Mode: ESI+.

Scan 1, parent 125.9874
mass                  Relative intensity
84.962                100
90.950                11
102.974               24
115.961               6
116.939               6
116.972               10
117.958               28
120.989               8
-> Reads as inorganic or metal-containing ion. Estimated probability 0.80. RT 595 s.

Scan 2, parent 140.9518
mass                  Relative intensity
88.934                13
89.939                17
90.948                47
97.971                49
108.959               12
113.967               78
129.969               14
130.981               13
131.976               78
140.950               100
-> Reads as inorganic or metal-containing ion. Estimated probability 0.80. RT 596 s.

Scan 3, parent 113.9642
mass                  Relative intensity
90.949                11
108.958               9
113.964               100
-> Reads as iron adduct ion (FeC2H4NO+). This scan alone may not settle the call. Estimated probability 0.95. RT 597 s.

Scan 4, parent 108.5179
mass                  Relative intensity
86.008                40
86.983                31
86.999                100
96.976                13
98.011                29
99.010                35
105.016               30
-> Reads as inorganic or metal-containing ion. This scan alone may not settle the call. Estimated probability 0.77. RT 597 s.

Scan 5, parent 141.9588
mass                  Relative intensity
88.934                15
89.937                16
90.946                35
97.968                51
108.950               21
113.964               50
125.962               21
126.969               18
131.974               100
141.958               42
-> Reads as inorganic or metal-containing ion. This scan alone may not settle the call. Estimated probability 0.78. RT 599 s.

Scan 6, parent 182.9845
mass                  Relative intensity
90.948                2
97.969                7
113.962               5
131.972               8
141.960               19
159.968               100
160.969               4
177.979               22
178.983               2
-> Reads as inorganic or metal-containing ion. Estimated probability 0.80. RT 600 s.

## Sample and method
Source: Homo sapiens
MS platform: maXis
Sample metadata: method: reverse phase C18, positive ESI, maXis II; extract: 80% methanol; treatment: decomposition of donor body outdoors; material: skin swab; clinical group: deceased
Title: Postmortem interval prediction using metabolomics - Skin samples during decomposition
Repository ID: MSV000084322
